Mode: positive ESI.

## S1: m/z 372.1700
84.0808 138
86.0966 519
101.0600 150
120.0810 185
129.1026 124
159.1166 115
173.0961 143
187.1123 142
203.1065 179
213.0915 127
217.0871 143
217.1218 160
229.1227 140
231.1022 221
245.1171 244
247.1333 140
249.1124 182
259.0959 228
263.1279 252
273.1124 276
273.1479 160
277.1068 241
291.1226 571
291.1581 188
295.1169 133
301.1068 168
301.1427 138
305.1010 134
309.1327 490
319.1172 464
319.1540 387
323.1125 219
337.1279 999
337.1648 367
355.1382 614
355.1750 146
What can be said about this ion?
Likely calcium adduct ion: CaC16H30NO6+. Retention time: 4.8 min.

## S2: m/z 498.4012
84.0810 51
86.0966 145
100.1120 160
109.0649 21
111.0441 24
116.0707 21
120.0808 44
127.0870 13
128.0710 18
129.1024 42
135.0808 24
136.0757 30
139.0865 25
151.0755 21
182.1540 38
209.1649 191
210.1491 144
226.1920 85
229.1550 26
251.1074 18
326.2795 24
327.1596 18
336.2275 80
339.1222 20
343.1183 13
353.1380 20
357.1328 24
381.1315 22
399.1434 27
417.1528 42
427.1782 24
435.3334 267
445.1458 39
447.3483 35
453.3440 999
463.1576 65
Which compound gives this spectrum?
Best ion formula, uncertain: C25H56NO8+. The call may need more than this one scan. Retention time: 4.7 min.

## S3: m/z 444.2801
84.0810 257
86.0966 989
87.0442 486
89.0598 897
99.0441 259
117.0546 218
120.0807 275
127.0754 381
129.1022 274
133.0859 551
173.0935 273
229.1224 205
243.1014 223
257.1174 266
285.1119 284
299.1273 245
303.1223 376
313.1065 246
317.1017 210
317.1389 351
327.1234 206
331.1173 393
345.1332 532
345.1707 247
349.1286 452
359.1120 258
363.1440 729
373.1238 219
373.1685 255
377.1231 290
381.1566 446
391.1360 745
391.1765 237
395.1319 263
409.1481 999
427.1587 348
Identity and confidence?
Ion formula C19H42NO10+; adduct and structure open. Some main peaks are unassigned, so the spectrum may be mixed. Retention time: 4.9 min.

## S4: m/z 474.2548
84.0809 22
86.0965 84
87.0442 67 C4H7O2+
89.0598 155 C4H9O2+
103.0390 516 C4H7O3+
103.0754 74 C5H11O2+
113.0597 103 C6H9O2+
117.0547 999 C5H9O3+
120.0811 34
127.0754 225 C7H11O2+
129.1024 27
131.0703 30
133.0859 128 C6H13O3+
147.0654 56 C6H11O4+
147.1015 29
157.0861 79 C8H13O3+
161.0811 128 C7H13O4+
175.0971 26
177.1124 30
191.0912 24
201.1120 35
235.1175 30
249.1334 25
307.1749 22
315.1226 20
333.1306 19
361.1293 21
375.1452 21
379.1394 25
393.1562 33
403.1351 20
421.1510 40
439.1623 44
439.2507 56
447.3460 35
474.2577 33 C19H40NO12+ precursor
Identity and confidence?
Tentatively COC(=O)COCCOCCOCCOCCOCCOCCOCCOCC(=O)O or a related isomer (C19H36O12, [M+NH4]+). Likely class: Carboxylic acids and derivatives. Retention time: 4.7 min.
Ranked candidates for C19H36O12 [M+NH4]+: 0.21 COC(=O)COCCOCCOCCOCCOCCOCCOCCOCC(=O)O | 0.79 something else

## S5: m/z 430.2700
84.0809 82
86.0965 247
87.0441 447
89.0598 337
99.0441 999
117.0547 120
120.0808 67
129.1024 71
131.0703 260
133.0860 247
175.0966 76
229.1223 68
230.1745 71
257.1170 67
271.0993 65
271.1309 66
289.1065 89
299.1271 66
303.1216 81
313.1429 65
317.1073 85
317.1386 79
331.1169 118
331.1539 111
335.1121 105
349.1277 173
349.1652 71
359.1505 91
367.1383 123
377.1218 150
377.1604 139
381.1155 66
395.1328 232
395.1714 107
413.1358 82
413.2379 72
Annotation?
Small ions: 133.0860 C6H13O3+, 131.0703 C6H11O3+, 129.1024 C6H13N2O+, 120.0808 C8H10N+, 117.0547 C5H9O3+, 99.0441 C5H7O2+, 89.0598 C4H9O2+, 87.0441 C4H7O2+, 86.0965 C5H12N+, 84.0809 C5H10N+. No confident formula. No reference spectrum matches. Retention time: 4.7 min.

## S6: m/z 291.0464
84.0443 109 C4H6NO+
109.0525 69
112.0394 188 C5H6NO2+
115.0389 130 C5H7O3+
119.0857 87 C9H11+
130.0499 717 C5H8NO3+
132.0808 102 C9H10N+
140.0164 315 C6H6NOS+
142.0498 113 C6H8NO3+
157.0765 116 C10H9N2+
157.1013 103
159.0919 67 C10H11N2+
159.1169 85
160.0758 712
161.0962 66
168.0116 95 C7H6NO2S+
171.1164 85
175.1121 75
185.0960 102
185.1327 70
188.0199 163 C7H10NOS2+
199.1120 81
203.1054 100
217.1209 106
227.1072 67
231.1020 86
241.0974 223
242.1058 74
243.0436 999 C9H11N2O4S+ (CH4S lost)
245.1146 134
255.0763 81
255.1042 90
259.1080 508
273.0854 78
273.1212 249
273.1526 81
What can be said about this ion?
Best ion formula, uncertain: C10H15N2O4S2+. This scan alone may not settle the call. Retention time: 4.9 min.

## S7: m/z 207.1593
81.0699 33
87.0805 449 C5H11O+
88.0758 48
89.0597 999 C4H9O2+
91.0541 56 C7H7+
95.0489 30
99.0440 33
99.0915 50
103.0754 50 C5H11O2+
105.0700 79 C8H9+
107.0703 316 C4H11O3+
107.0853 45 C8H11+
109.0648 38
119.0856 105 C9H11+ (CH12O4 lost)
121.0283 30
123.0805 32
131.1067 312 C7H15O2+ (C3H8O2 lost)
133.0649 52
133.1013 84
135.0805 34
137.0963 32
147.0805 128
147.1166 49
149.0962 36
149.1172 281 C7H17O3+ (C3H6O lost)
161.0596 34
161.0959 110
161.1325 46
162.0915 35
165.0481 417
165.0905 43
179.1070 32
189.0543 49
189.0900 66
189.1267 49
190.0862 98
What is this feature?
Likely formula C10H22O4 ([M+H]+, ion C10H23O4+). Likely class: Organooxygen compounds. Retention time: 4.8 min.

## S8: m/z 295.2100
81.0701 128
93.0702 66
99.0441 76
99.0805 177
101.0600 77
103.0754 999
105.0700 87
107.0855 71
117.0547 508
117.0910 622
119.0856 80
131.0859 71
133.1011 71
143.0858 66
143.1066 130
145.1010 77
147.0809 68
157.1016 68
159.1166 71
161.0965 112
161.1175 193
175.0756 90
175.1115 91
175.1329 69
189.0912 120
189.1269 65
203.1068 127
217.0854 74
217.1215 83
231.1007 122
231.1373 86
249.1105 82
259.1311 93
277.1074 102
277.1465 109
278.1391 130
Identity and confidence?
Small ions: 161.1175 C8H17O3+, 133.1011 C10H13+, 119.0856 C9H11+, 117.0910 C6H13O2+, 107.0855 C8H11+, 105.0700 C8H9+, 103.0754 C5H11O2+, 99.0805 C6H11O+, 93.0702 C7H9+, 81.0701 C6H9+. No confident formula. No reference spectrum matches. Retention time: 4.8 min.

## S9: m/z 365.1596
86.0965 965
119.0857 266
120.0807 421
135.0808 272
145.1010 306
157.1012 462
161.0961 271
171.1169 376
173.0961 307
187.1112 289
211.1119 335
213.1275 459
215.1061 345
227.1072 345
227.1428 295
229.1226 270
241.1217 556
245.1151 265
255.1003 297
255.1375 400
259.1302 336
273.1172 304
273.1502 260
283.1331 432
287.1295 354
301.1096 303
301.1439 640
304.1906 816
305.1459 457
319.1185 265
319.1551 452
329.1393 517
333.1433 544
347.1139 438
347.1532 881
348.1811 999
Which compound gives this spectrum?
Neutral losses: 2 H2O to 329.1393, CH2O2 to 319.1551, C2H6O to 319.1185, CH2O2 + H2O to 301.1439. Small ions: 171.1169 C13H15+, 157.1012 C12H13+, 145.1010 C11H13+, 135.0808 C9H11O+, 120.0807 C8H10N+, 119.0857 C9H11+, 86.0965 C5H12N+. No confident formula. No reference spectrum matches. Retention time: 4.8 min.

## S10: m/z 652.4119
84.0445 17
84.0810 23
86.0966 73
87.0442 155 C4H7O2+
89.0598 999 C4H9O2+
107.0704 25
116.0707 16
117.0913 20
120.0807 23
129.1021 28
130.0863 11
131.0703 50 C6H11O3+
133.0860 683 C6H13O3+
136.0758 19
175.0965 28
177.1123 192 C8H17O4+
221.1391 32
239.1484 12
283.1749 21
447.3457 23
635.3836 41 C28H59O15+ (NH3 lost)
Annotation?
Best ion formula, uncertain: C28H62NO15+. Likely class: Organooxygen compounds. Retention time: 4.8 min.

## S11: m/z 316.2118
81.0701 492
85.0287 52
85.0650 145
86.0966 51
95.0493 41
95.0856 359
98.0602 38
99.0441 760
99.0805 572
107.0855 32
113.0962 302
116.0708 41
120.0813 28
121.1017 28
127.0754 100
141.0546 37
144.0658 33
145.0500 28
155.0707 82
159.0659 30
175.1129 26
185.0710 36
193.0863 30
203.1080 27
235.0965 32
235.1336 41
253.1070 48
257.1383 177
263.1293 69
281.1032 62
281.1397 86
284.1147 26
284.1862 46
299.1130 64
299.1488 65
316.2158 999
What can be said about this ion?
Neutral losses: C3H9N to 257.1383. Formula candidates: C16H30NO5+ (score 0.79, explains 80%). If right, neutral C16H29NO5, [M+H]+. Assuming C16H30NO5+: fragment formulas: 284.1862 C15H26NO4+, 257.1383 C13H21O5+, 235.1336 C14H19O3+, 155.0707 C8H11O3+, 144.0658 C6H10NO3+, 141.0546 C7H9O3+, 127.0754 C7H11O2+, 116.0708 C5H10NO2+, 113.0962 C7H13O+, 107.0855 C8H11+, 99.0805 C6H11O+, 99.0441 C5H7O2+, 98.0602 C5H8NO+, 95.0856 C7H11+, 95.0493 C6H7O+, 86.0966 C5H12N+, 85.0650 C5H9O+, 85.0287 C4H5O2+, 81.0701 C6H9+. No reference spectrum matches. Retention time: 4.8 min.

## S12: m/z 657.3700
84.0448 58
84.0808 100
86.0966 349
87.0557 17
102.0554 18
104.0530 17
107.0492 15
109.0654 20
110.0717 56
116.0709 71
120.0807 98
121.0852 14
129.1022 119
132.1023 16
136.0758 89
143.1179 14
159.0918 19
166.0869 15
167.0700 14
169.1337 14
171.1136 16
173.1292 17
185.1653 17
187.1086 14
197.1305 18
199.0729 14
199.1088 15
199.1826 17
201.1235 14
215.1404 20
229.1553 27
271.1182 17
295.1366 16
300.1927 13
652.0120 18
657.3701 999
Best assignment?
Small ions: 159.0918 C10H11N2+, 136.0758 C8H10NO+, 129.1022 C6H13N2O+, 120.0807 C8H10N+, 116.0709 C5H10NO2+, 110.0717 C5H8N3+, 102.0554 C4H8NO2+, 86.0966 C5H12N+, 84.0808 C5H10N+, 84.0448 C4H6NO+. Formula candidates: C31H53N4O11+ (score 0.13, explains 81%). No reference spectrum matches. Retention time: 4.8 min.

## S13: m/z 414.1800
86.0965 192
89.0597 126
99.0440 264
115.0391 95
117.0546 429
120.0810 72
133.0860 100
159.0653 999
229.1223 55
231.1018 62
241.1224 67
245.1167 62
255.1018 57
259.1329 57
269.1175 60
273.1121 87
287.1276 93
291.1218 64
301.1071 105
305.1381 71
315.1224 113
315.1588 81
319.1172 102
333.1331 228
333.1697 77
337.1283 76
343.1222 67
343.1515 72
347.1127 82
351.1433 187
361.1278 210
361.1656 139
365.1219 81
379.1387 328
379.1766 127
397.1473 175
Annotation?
Likely metal adduct ion. This scan alone may not settle the call. Retention time: 4.8 min.

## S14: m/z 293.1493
84.0445 207 C4H6NO+
91.0541 26
105.0699 735 C8H9+ (piece *CCc1ccccc1)
109.0649 15
119.0855 20
122.0965 677 C8H12N+ (piece *NCCc1ccccc1)
124.0758 24
126.0549 58 C6H8NO2+
130.0499 654 C5H8NO3+ (piece *CC(NC(C)=O)C(=O)O)
131.0856 16
133.1014 16
145.1013 20
157.0999 23
158.0814 89 C7H12NO3+
172.0606 92 C7H10NO4+ (piece *C(=O)CCC(NC(C)=O)C(=O)O)
173.0960 26
175.1088 31
176.1071 54 C11H14NO+ (piece *CCC(=O)NCCc1ccccc1)
187.1239 123 C12H15N2+
188.1071 999 C12H14NO+
201.0907 16
201.1277 16
205.1339 267 C12H17N2O+ (C3H4O3 lost)
215.1056 19
219.1126 29
229.1208 25
230.1180 20
233.1292 291 C13H17N2O2+ (C2H4O2 lost)
234.1125 182 C13H16NO3+ (piece *C(CCC(=O)NCCc1ccccc1)C(=O)O)
247.1451 151 C14H19N2O2+ (CH2O2 lost)
248.1280 35
251.1390 138 C13H19N2O3+ (C2H2O lost)
261.1228 29
275.1395 102 C15H19N2O3+ (H2O lost)
276.1227 22
293.1478 225 C15H21N2O4+ precursor
Annotation?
[M+H]+ of C15H20N2O4, probably 2-acetamido-5-oxo-5-(2-phenylethylamino)pentanoic acid, CC(=O)NC(CCC(=O)NCCc1ccccc1)C(=O)O. Likely class: Carboxylic acids and derivatives. Retention time: 4.8 min.
Ranked candidates for C15H20N2O4 [M+H]+: 0.70 2-acetamido-5-oxo-5-(2-phenylethylamino)pentanoic acid, CC(=O)NC(CCC(=O)NCCc1ccccc1)C(=O)O | 0.30 something else

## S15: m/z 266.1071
134.0462 26
165.0231 21
175.0977 12
182.0496 999 C6H8N5S+ (piece *Nc1nc(SC)nc2nc[nH]c12)
194.0495 23
205.0548 16
231.0700 74 C11H11N4S+ (H2O + NH3 lost)
248.0964 149 C11H14N5S+ (H2O lost)
266.1070 586 C11H16N5OS+ precursor
Annotation?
[M+H]+ of C11H15N5OS, probably CSc1nc(NCC=C(C)CO)c2[nH]cnc2n1. Likely class: Imidazopyrimidines. Retention time: 4.7 min.
Ranked candidates for C11H15N5OS [M+H]+: 0.80 CSc1nc(NCC=C(C)CO)c2[nH]cnc2n1 | 0.20 something else

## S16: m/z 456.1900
84.0809 219 C5H10N+
86.0965 738 C5H12N+
120.0811 362 C8H10N+
129.1019 255 C6H13N2O+
215.1064 208 C14H15O2+
227.1069 234 C15H15O2+
241.1220 227 C16H17O2+
243.1395 226
243.1682 250
253.1223 237 C17H17O2+
269.1171 319 C17H17O3+
297.1119 268 C18H17O4+
311.1268 237 C19H19O4+
315.1227 392 C18H19O5+
325.1086 208
329.1383 418 C19H21O5+
331.1540 206 C19H23O5+
339.1220 206
339.1547 215
343.1173 379 C17H22KNO4+•
347.1490 281 C17H26KNO4+•
357.1331 520 C18H24KNO4+•
357.1707 240 C21H25O5+ (CH6KN3 lost)
361.1280 356 C17H24KNO5+•
375.1422 707
375.1819 244
379.1378 251
385.1225 261
393.1543 447
403.1327 556
403.1771 378
407.1319 228
421.1454 999
421.1930 236
439.1584 585
447.3461 389
Best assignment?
Best ion formula, uncertain: C22H31KN3O5+. Another ion of the same compound would help confirm this. Retention time: 4.8 min.

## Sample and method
Source given for the study: environmental samples
MS platform: Q Exactive
Preparation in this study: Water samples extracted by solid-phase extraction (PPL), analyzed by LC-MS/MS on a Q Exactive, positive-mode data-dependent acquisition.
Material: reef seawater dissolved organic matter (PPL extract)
Extract: solid-phase extraction (PPL)
Setting: coral reef, Moorea
Data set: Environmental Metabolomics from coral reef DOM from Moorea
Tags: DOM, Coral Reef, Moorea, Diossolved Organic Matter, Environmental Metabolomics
